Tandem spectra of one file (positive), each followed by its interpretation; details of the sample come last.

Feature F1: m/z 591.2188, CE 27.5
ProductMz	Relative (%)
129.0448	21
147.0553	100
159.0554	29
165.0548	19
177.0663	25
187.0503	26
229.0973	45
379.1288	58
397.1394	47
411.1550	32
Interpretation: Likely formula C28H34N2O12 ([M+H]+, ion C28H35N2O12+).
Assigned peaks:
129.0448: C8H5N2+
147.0553: C8H7N2O+
159.0554: C9H7N2O+
165.0548: C9H9O3+
177.0663: C9H9N2O2+
187.0503: C10H7N2O2+
229.0973: C13H13N2O2+
379.1288: C21H19N2O5+
397.1394: C21H21N2O6+
411.1550: C22H23N2O6+

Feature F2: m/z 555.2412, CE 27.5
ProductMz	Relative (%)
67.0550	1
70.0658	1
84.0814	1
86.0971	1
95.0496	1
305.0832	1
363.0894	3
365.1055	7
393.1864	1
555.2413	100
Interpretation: By mass alone: 95.0496 C6H7O+, 86.0971 C5H12N+, 84.0814 C5H10N+, 70.0658 C4H8N+.

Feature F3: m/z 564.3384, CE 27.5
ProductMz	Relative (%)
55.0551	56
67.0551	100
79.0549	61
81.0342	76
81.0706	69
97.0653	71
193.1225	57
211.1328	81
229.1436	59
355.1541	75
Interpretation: By mass alone: 97.0653 C6H9O+.

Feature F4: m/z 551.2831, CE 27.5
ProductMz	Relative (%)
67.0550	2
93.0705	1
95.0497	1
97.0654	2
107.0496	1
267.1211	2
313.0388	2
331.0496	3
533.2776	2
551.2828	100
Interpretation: Best ion formula, uncertain: C27H44NaO10+. This spectrum alone may not be enough to confirm it.
Assigned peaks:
67.0550: C5H7+
93.0705: C7H9+
95.0497: C6H7O+
97.0654: C6H9O+
107.0496: C7H7O+
267.1211: C12H20NaO5+
551.2828: precursor
Structure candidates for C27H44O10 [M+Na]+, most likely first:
CCC=CCC1C(=O)C=CC1CCCCCCCC(=O)OCC(O)COC1OC(CO)C(O)C(O)C1O, p=0.15
other, p=0.85

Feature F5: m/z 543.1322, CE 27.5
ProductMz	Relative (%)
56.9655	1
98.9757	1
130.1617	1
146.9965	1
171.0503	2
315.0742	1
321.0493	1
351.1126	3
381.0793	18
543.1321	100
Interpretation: Best ion formula, uncertain: C21H28NaO15+.
Assigned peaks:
171.0503: C4H11O7+
381.0793: C15H18NaO10+
543.1321: precursor

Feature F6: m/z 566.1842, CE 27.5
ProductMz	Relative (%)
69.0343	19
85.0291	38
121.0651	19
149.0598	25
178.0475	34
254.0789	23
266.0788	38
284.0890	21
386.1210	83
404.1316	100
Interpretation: Precursor loses C6H10O5 to 404.1316, C6H12O6 to 386.1210. By mass alone: 121.0651 C8H9O+, 85.0291 C4H5O2+. Formula candidates: C30H32NO8S+ (score 0.30, explains 87%).

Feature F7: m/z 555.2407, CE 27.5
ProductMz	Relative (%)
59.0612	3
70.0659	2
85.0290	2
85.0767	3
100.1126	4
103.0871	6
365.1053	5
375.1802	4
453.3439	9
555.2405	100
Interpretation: By mass alone: 103.0871 C4H11N2O+, 100.1126 C6H14N+, 85.0767 C4H9N2+, 85.0290 C4H5O2+.

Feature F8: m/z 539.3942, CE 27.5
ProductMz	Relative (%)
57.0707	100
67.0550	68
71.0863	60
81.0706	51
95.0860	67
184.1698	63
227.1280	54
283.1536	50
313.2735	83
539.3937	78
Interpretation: By mass alone: 95.0860 C7H11+.

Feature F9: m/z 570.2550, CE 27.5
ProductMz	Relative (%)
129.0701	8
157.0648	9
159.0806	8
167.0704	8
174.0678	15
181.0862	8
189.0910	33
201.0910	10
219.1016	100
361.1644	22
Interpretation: [M+NH4]+ of C27H36O12; a weak lead is COc1cc2c(cc1O)C(c1cc(OC)c(O)c(OC)c1)C(CO)C(COC1OC(CO)C(O)C(O)C1O)C2 or something close to it. Class: Lignan glycosides.
Assigned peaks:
129.0701: C10H9+
157.0648: C11H9O+
159.0806: C11H11O+
167.0704: C9H11O3+
174.0678: C11H10O2+•
181.0862: C10H13O3+
189.0910: C12H13O2+
201.0910: C13H13O2+
219.1016: C13H15O3+
361.1644: C20H25O6+
Structure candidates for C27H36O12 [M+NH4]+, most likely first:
5'-Methoxyisolariciresinol 3alpha-O-beta-glucopyranoside, COc1cc2c(cc1O)C(c1cc(OC)c(O)c(OC)c1)C(COC1OC(CO)C(O)C(O)C1O)C(CO)C2, p=0.07
COc1cc2c(cc1O)C(c1cc(OC)c(O)c(OC)c1)C(CO)C(COC1OC(CO)C(O)C(O)C1O)C2, p=0.06
other, p=0.87

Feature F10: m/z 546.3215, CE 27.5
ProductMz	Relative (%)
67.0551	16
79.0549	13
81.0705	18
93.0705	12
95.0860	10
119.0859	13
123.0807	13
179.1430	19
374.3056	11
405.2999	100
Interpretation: Likely the lipid PE 22:3 (C27H48NO8P, [M+H]+).
Assigned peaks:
67.0551: C5H7+
79.0549: C6H7+
81.0705: C6H9+
93.0705: C7H9+
95.0860: C7H11+
119.0859: C9H11+
123.0807: C8H11O+
179.1430: C12H19O+
374.3056: C24H40NO2+
405.2999: C25H41O4+

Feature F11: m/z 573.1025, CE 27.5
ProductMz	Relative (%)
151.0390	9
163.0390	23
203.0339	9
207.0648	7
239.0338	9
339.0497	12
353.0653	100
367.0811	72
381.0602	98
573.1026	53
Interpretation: Best ion formula, uncertain: C30H21O12+.

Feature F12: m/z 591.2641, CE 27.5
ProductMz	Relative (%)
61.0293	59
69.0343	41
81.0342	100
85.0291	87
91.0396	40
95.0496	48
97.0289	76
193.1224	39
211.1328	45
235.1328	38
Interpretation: Likely formula C27H42O14 ([M+H]+, ion C27H43O14+).
Assigned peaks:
61.0293: C2H5O2+
69.0343: C4H5O+
81.0342: C5H5O+
85.0291: C4H5O2+
91.0396: C3H7O3+
95.0496: C6H7O+
97.0289: C5H5O2+
193.1224: C12H17O2+
211.1328: C12H19O3+
235.1328: C14H19O3+

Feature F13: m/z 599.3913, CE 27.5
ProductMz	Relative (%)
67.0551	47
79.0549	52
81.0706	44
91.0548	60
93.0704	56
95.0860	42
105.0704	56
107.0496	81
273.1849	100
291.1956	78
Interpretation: By mass alone: 107.0496 C7H7O+, 105.0704 C8H9+, 95.0860 C7H11+, 93.0704 C7H9+, 91.0548 C7H7+. Commonly read as 91.0548 (benzyl or tropylium), though other structures fit.

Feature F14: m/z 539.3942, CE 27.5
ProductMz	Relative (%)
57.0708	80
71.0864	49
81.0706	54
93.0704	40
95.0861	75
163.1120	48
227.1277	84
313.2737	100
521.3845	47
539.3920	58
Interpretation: Precursor loses H2O to 521.3845. By mass alone: 163.1120 C11H15O+, 95.0861 C7H11+, 93.0704 C7H9+.

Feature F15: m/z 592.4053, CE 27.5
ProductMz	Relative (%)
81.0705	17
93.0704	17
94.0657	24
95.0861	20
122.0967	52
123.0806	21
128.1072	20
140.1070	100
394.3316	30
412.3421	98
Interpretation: Likely the lipid HexCer 24:1;O4 (C30H57NO10, [M+H]+).
Assigned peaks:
81.0705: C6H9+
93.0704: C7H9+
94.0657: C6H8N+
95.0861: C7H11+
122.0967: C8H12N+
123.0806: C8H11O+
128.1072: C7H14NO+
140.1070: C8H14NO+
394.3316: C24H44NO3+
412.3421: C24H46NO4+

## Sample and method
Organism listed for the study: Hydrangea macrophylla
Instrument: Q Exactive
Study: Reference metabolome of Hydrangea macrophylla, several tissues, redundant spectra removed
